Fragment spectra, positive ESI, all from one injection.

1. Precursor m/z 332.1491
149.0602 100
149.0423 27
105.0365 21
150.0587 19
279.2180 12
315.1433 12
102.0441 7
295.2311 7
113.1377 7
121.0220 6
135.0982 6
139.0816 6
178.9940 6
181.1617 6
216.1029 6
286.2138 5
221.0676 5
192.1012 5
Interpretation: Likely formula C18H18O5 ([M+NH4]+, ion C18H22NO5+). A better scan would help confirm this. (p = 0.71). Observed at 292 s.
Possible structures for C18H18O5 [M+NH4]+ (probability): Diethylene glycol dibenzoate, O=C(OCCOCCOC(=O)c1ccccc1)c1ccccc1 0.32; none of these 0.68

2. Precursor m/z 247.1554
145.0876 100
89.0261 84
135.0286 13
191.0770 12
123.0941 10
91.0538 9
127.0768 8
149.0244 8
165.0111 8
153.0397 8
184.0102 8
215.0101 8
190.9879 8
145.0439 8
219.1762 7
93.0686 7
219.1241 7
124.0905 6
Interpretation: Likely formula C12H22O5 ([M+H]+, ion C12H23O5+). A better scan would help confirm this. (p = 0.91). Observed at 287 s.
Possible structures for C12H22O5 [M+H]+ (probability): dibutyl (s)-malate, CCCCOC(=O)CC(O)C(=O)OCCCC 0.17; butyl 2-(2-butoxy-2-oxoethoxy)acetate, CCCCOC(=O)COCC(=O)OCCCC 0.05; none of these 0.78

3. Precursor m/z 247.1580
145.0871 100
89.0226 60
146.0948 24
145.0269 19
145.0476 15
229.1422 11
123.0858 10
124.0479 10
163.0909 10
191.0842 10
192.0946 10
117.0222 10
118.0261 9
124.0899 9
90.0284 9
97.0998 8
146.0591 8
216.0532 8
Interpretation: Low-mass fragments fit 97.0998 C7H13+. Observed at 286 s.

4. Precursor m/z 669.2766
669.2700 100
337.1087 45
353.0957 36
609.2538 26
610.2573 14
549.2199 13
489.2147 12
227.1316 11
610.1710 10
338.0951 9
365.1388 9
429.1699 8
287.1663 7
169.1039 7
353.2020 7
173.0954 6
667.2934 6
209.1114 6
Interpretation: Losses from the precursor: C2H4O2 to 609.2538, C6H12O6 to 489.2147. Candidate ion formulas, none certain: C36H40F3N2O7+ (score 0.53, explains 91%). Top candidate: [M+H]+ of C36H39F3N2O7. Under C36H40F3N2O7+: peaks explained: 610.2573 C34H38F2NO7+, 609.2538 C34H36F3N2O5+. Observed at 284 s.

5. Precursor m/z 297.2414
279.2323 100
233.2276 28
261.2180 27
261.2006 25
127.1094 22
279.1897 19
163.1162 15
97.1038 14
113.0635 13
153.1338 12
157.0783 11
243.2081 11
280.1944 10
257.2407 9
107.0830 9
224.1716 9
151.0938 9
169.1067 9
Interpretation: Losses from the precursor: H2O to 279.2323, CH2O2 + H2O to 233.2276. Peaks explained: 279.2323 C18H31O2+, 233.2276 C17H29+. Ion formula C18H33O3+; adduct and structure open. Observed at 295 s.

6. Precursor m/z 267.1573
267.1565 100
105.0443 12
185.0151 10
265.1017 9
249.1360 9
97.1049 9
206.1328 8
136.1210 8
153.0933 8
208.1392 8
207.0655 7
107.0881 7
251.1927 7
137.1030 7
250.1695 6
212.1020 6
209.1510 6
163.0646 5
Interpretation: Best ion formula, uncertain: C15H23O4+. A better scan would help confirm this. Observed at 294 s.

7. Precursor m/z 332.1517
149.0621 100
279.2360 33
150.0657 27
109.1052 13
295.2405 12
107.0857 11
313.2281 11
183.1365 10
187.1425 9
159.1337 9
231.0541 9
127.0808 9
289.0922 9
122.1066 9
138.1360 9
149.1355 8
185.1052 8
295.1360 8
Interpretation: Ion formula C18H22NO5+; adduct and structure open. A better scan would help confirm this. Much of the strong signal is not assigned to this ion. Observed at 290 s.

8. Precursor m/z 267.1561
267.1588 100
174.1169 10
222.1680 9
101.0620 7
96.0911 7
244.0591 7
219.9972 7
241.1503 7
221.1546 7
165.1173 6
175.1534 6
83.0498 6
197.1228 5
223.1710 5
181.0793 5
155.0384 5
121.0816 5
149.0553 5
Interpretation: Best ion formula, uncertain: C15H23O4+. A better scan would help confirm this. Observed at 282 s.

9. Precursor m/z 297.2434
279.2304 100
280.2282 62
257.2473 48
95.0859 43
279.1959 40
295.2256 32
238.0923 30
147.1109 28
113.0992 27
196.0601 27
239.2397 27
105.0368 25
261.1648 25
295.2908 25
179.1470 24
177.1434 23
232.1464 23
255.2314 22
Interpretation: Fragments: 279.2304 C18H31O2+, 255.2314 C16H31O2+, 239.2397 C16H31O+, 95.0859 C7H11+. Best ion formula, uncertain: C18H33O3+. Much of the strong signal is not assigned to this ion. Observed at 290 s.

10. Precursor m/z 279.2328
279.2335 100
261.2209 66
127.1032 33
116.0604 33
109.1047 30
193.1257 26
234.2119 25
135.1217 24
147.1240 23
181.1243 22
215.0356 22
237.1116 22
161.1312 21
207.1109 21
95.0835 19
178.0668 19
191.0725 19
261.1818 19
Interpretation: Fragments: 261.2209 C18H29O+, 181.1243 C11H17O2+, 161.1312 C12H17+. Best ion formula, uncertain: C18H31O2+. Much of the strong signal is not assigned to this ion. Observed at 297 s.

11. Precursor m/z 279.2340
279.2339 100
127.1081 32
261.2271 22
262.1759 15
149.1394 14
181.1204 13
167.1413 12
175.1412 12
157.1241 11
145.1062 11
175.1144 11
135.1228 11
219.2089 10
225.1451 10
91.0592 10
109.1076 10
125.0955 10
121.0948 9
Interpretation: Ion formula C18H31O2+; adduct and structure open. A better scan would help confirm this. Observed at 295 s.

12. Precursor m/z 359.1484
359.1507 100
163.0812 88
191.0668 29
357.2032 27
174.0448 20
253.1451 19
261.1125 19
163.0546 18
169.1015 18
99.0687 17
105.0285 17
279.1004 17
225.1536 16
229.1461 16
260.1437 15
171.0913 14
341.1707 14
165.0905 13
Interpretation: Ion formula C20H23O6+; adduct and structure open. A better scan would help confirm this. Much of the strong signal is not assigned to this ion. Observed at 294 s.

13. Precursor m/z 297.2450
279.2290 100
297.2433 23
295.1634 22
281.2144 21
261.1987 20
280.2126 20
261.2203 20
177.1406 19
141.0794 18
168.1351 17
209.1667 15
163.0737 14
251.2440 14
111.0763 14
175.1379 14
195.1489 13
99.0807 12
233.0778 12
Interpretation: Ion formula C18H33O3+; adduct and structure open. A better scan would help confirm this. Much of the strong signal is not assigned to this ion. Observed at 294 s.

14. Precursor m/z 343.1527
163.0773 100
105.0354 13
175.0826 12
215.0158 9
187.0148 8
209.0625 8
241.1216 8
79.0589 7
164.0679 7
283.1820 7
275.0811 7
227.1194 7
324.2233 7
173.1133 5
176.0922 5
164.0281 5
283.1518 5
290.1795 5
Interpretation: Ion formula C20H23O5+; adduct and structure open. A better scan would help confirm this. Much of the strong signal is not assigned to this ion. Observed at 283 s.

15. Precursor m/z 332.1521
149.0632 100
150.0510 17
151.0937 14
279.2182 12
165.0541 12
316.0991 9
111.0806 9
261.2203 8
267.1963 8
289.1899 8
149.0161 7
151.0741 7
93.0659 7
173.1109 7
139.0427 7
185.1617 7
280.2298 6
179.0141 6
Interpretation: Best ion formula, uncertain: C18H22NO5+. A better scan would help confirm this. Much of the strong signal is not assigned to this ion. Observed at 296 s.

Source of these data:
Source: Homo sapiens
Instrument: maXis
Method: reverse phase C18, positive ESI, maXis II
Extract: 80% methanol
Clinical group: deceased
Treatment: decomposition of donor body outdoors
Material: skin swab
Data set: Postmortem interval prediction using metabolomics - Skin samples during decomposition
